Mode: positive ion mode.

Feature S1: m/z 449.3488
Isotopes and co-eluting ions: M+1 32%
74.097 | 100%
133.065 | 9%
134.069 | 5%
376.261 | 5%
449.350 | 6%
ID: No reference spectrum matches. Candidate ion formulas, none certain: C25H45N4O3+ (score 0.80, explains 88%). The first would be C25H44N4O3 as [M+H]+. Under C25H45N4O3+: fragment formulas: 376.261 C21H34N3O3+, 133.065 C9H9O+, 74.097 C4H12N+. Retention 1.2 min. CE 35.

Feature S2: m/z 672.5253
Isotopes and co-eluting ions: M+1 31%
57.070 | 19% C4H9+
69.070 | 4% C5H9+
71.086 | 28% C5H11+
73.065 | 11% C4H9O+
83.086 | 5% C6H11+
85.102 | 18% C6H13+
87.045 | 10% C4H7O2+
89.060 | 100% C4H9O2+
97.102 | 5% C7H13+
117.091 | 8% C6H13O2+
133.086 | 56% C6H13O3+
177.113 | 23% C8H17O4+
221.139 | 6% C10H21O5+
255.233 | 5% C16H31O2+
285.279 | 9% C18H37O2+
329.306 | 11% C20H41O3+
459.283 | 6% C20H43O11+
571.241 | 5%
655.502 | 26% C34H71O11+ loss of NH3
672.529 | 23% C34H74NO11+ precursor
ID: Tentatively CCCCCCCCCCCCCCOCCOCCOCCOCCOCCOCCOCCOCCOCCOCCO or a related isomer (C34H70O11, [M+NH4]+). Class: Organooxygen compounds. (p = 0.58). Retention 1.2 min. CE 35.
Ranked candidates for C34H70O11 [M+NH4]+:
- 0.58 CCCCCCCCCCCCCCOCCOCCOCCOCCOCCOCCOCCOCCOCCOCCO
- 0.42 something else

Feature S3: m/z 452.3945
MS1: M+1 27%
57.070 | 29% C4H9+
59.061 | 12%
71.086 | 21% C5H11+
73.025 | 12%
74.096 | 17%
85.101 | 19% C6H13+
89.060 | 100%
92.097 | 12%
100.043 | 10%
133.086 | 55%
146.151 | 13%
239.150 | 31% C10H23O6+
360.070 | 10%
386.263 | 12%
417.349 | 14%
435.369 | 45% C24H51O6+ loss of NH3
ID: Tentatively CCCCCCCCCCCCCCOCCOCCOCCOCCOCCO or a related isomer (C24H50O6, [M+NH4]+). Class: Organooxygen compounds. (p = 0.51). Retention 1.2 min. CE 35.
Ranked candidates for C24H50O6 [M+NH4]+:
- 0.51 CCCCCCCCCCCCCCOCCOCCOCCOCCOCCO
- 0.49 something else

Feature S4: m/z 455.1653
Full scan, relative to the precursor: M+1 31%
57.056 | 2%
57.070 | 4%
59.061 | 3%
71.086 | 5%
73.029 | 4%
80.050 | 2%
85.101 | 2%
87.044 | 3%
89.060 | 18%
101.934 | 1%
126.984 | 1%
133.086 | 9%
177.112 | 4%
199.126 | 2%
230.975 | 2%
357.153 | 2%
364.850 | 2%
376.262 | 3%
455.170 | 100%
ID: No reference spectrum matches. Candidate ion formulas, none certain: C19H24N6NaO6+ (score 0.13, explains 71%). Low-mass fragments fit 133.086 C6H13O3+, 89.060 C4H9O2+, 87.044 C4H7O2+, 85.101 C6H13+, 80.050 C5H6N+, 73.029 C3H5O2+, 71.086 C5H11+, 59.061 C2H7N2+, 57.070 C4H9+. Retention 1.2 min. CE 35.

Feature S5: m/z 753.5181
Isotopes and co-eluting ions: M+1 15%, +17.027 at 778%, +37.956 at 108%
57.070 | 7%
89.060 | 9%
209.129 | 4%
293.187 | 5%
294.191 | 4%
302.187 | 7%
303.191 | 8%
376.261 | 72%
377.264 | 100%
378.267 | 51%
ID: Tentative composition C42H67N6O6+. The selected precursor is its M+2 isotope peak. (p = 0.66). Retention 1.2 min. CE 35.

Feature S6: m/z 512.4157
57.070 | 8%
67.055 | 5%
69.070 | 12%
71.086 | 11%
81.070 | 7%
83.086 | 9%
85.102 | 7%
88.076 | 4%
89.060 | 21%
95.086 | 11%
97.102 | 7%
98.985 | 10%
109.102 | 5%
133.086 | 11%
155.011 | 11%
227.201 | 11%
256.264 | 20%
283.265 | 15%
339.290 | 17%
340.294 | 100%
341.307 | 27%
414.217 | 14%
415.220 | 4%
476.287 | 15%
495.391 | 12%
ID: The ion is C26H58NO8+. This scan alone may not settle the call. Some main peaks are unassigned, so the spectrum may be mixed. The spectrum may be mixed. Retention 1.2 min. CE 35.

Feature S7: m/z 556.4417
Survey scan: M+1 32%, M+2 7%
57.070 | 27% C4H9+
59.061 | 5%
71.086 | 24% C5H11+
73.065 | 6% C4H9O+
85.102 | 16% C6H13+
87.044 | 7% C4H7O2+
89.060 | 100% C4H9O2+
97.102 | 7% C7H13+
117.091 | 4% C6H13O2+
133.086 | 51% C6H13O3+
177.113 | 20% C8H17O4+
221.139 | 6% C10H21O5+
227.201 | 27% C14H27O2+
257.248 | 12% C16H33O2+
301.275 | 6% C18H37O3+
367.321 | 9%
371.229 | 10% C16H35O9+
495.391 | 4% C26H55O8+ loss of C2H7NO
539.417 | 44% C28H59O9+ loss of NH3
556.448 | 14% C28H62NO9+ precursor
ID: Tentatively Octaethylene glycol monododecyl ether, CCCCCCCCCCCCOCCOCCOCCOCCOCCOCCOCCOCCO or a related isomer (C28H58O9, [M+NH4]+). Class: Organooxygen compounds. (p = 0.54). Retention 1.2 min. CE 35.
Ranked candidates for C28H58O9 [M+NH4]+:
- 0.54 Octaethylene glycol monododecyl ether, CCCCCCCCCCCCOCCOCCOCCOCCOCCOCCOCCOCCO
- 0.46 something else

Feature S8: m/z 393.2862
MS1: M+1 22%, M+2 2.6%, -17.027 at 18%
209.129 | 5% C11H17N2O2+
292.203 | 5% C16H26N3O2+
293.187 | 4% C16H25N2O3+
302.187 | 9%
376.261 | 100% C21H34N3O3+ loss of NH3
ID: Tentatively CC(C)(C)C(=O)Nc1cc(NC(=O)C(C)(C)C)cc(NC(=O)C(C)(C)C)c1 (C21H33N3O3, [M+NH4]+). Class: Benzene and substituted derivatives. (p = 0.66). Retention 1.2 min. CE 35.
Ranked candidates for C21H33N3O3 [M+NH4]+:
- 0.66 CC(C)(C)C(=O)Nc1cc(NC(=O)C(C)(C)C)cc(NC(=O)C(C)(C)C)c1
- 0.05 N-[3,5-bis(2-methylbutanoylamino)phenyl]-2-methylbutanamide, CCC(C)C(=O)Nc1cc(NC(=O)C(C)CC)cc(NC(=O)C(C)CC)c1
- 0.29 something else

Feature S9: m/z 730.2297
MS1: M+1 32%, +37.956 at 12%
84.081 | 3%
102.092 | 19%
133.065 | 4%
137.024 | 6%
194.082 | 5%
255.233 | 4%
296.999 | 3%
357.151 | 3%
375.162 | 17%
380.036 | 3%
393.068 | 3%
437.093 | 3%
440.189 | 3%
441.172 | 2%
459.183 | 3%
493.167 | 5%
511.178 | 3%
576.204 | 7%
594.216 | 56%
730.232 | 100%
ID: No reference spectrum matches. Candidate ion formulas, none certain: C30H40N3O18+ (score 0.26, explains 100%). Low-mass fragments fit 102.092 C5H12NO+. Retention 1.2 min. CE 35.

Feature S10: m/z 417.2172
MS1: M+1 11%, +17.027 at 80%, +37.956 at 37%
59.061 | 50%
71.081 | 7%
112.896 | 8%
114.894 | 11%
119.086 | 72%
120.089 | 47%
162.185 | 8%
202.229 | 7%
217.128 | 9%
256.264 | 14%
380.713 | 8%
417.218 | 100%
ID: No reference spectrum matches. Candidate ion formulas, none certain: C26H29N2O3+ (score 0.32, explains 49%); C18H33N4O5S+ (score 0.11, explains 62%). Low-mass fragments fit 119.086 C9H11+, 59.061 C2H7N2+. Retention 1.2 min. CE 35.

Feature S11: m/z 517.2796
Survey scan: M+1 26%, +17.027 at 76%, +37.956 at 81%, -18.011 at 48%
57.070 | 7% C4H9+
59.061 | 20%
62.093 | 5%
67.962 | 6%
81.070 | 8% C6H9+
82.993 | 5%
84.018 | 5%
89.060 | 8%
93.095 | 5%
102.092 | 43%
111.081 | 11% C7H11O+
112.896 | 6%
123.117 | 6% C9H15+
147.081 | 100% C10H11O+
153.091 | 14% C9H13O2+
171.102 | 11% C9H15O3+
218.104 | 5%
247.738 | 5%
302.261 | 5%
335.185 | 9%
353.199 | 10%
405.454 | 5%
503.324 | 6%
517.279 | 8% C29H41O8+ precursor
ID: Ion C29H41O8+, likely [M+H]+ of C29H40O8; structure open. This scan alone may not settle the call. (p = 0.81). Retention 1.2 min. CE 35.

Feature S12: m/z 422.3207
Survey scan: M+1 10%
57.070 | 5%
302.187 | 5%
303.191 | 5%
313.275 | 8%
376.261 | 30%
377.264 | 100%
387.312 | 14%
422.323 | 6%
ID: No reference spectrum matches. Formula: undetermined. Losses from the precursor: C2H7N to 377.264. Low-mass fragments fit 57.070 C4H9+. Retention 1.2 min. CE 35.

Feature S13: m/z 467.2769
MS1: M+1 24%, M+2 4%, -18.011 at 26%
57.070 | 11% C4H9+
67.055 | 5% C5H7+
69.070 | 4% C5H9+
71.086 | 14% C5H11+
81.070 | 7% C6H9+
83.086 | 5% C6H11+
85.102 | 8% C6H13+
95.086 | 10% C7H11+
98.985 | 15% H4O4P+
109.102 | 5% C8H13+
155.011 | 36% C3H8O5P+
313.275 | 100% C19H37O3+
449.268 | 20% C22H42O7P+ loss of H2O
ID: Tentative composition C22H44O8P+. Class: Glycerophospholipids. (p = 0.68). Retention 1.2 min. CE 35.

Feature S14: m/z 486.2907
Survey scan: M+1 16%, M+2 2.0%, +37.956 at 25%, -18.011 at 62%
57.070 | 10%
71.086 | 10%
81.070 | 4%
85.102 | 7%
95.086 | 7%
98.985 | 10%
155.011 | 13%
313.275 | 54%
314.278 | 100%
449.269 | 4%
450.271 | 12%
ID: The ion is C22H46O9P+. The selected precursor is its M+1 isotope peak. Retention 1.2 min. CE 35.

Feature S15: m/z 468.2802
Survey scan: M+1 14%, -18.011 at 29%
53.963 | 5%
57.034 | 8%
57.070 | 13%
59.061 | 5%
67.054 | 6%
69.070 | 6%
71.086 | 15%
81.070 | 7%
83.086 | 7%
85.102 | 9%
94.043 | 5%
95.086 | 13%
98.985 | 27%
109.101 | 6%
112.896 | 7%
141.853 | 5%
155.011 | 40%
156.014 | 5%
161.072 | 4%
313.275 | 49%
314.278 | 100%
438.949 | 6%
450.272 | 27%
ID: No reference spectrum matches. Formula: undetermined. Losses from the precursor: H2O to 450.272. Low-mass fragments fit 109.101 C8H13+, 95.086 C7H11+, 85.102 C6H13+, 83.086 C6H11+, 81.070 C6H9+, 71.086 C5H11+, 69.070 C5H9+, 67.054 C5H7+, 59.061 C2H7N2+, 57.070 C4H9+, 57.034 C3H5O+. Retention 1.2 min. CE 35.

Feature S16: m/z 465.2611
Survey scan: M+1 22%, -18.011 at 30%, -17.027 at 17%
59.061 | 12%
67.054 | 9% C5H7+
69.070 | 15% C5H9+
81.070 | 10% C6H9+
83.086 | 9% C6H11+
95.086 | 12% C7H11+
97.065 | 5% C6H9O+
98.985 | 22% H4O4P+
101.995 | 5%
107.086 | 4% C8H11+
109.102 | 5% C8H13+
112.896 | 10%
121.101 | 7% C9H13+
129.055 | 5% C6H9O3+
133.065 | 32% C9H9O+
134.068 | 18%
135.117 | 12% C10H15+
154.965 | 5%
155.011 | 36% C3H8O5P+
221.076 | 5%
292.361 | 4%
311.259 | 100% C19H35O3+
358.761 | 4%
447.252 | 23% C22H40O7P+ loss of H2O
451.986 | 5%
ID: Probably LPG 16:1, C22H43O9P, as [M+H-H2O]+. Another ion of the same compound would help confirm this. (p = 0.85). Retention 1.2 min. CE 35.

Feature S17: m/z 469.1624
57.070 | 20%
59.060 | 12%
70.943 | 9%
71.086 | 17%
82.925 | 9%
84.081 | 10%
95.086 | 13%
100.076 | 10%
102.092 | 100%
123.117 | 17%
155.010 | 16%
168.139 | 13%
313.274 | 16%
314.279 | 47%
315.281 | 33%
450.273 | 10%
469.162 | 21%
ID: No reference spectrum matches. Formula: undetermined. Low-mass fragments fit 168.139 C10H18NO+, 123.117 C9H15+, 102.092 C5H12NO+, 95.086 C7H11+, 84.081 C5H10N+, 71.086 C5H11+, 59.060 C2H7N2+, 57.070 C4H9+. The spectrum may be mixed. Retention 1.3 min. CE 35.

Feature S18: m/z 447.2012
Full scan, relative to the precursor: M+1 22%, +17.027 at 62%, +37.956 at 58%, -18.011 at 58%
59.061 | 12%
99.044 | 5% C5H7O2+
105.070 | 5% C8H9+
112.896 | 6%
133.065 | 100% C9H9O+
137.046 | 6%
149.060 | 7% C9H9O2+
ID: Ion C24H31O8+, likely [M+H]+ of C24H30O8; structure open. Class: Benzene and substituted derivatives. (p = 0.78). Retention 1.3 min. CE 35.

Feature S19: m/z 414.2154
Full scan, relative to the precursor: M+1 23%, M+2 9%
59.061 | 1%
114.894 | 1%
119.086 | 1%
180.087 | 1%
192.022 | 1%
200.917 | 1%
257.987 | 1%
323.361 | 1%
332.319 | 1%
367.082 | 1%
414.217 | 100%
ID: The ion is C21H33KN3O3+. Another ion of the same compound would help confirm this. Retention 1.3 min. CE 35.

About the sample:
Species: Vibrio cholerae
MS platform: Thermo Fusion Orbitrap
Study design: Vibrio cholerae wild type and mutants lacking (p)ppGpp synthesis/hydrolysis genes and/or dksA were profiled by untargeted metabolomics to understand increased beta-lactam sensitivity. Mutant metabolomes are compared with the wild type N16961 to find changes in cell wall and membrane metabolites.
Method: hilic pos
Material: bacterial cells
Strain: N16961 background
Genotype: wild type
Project: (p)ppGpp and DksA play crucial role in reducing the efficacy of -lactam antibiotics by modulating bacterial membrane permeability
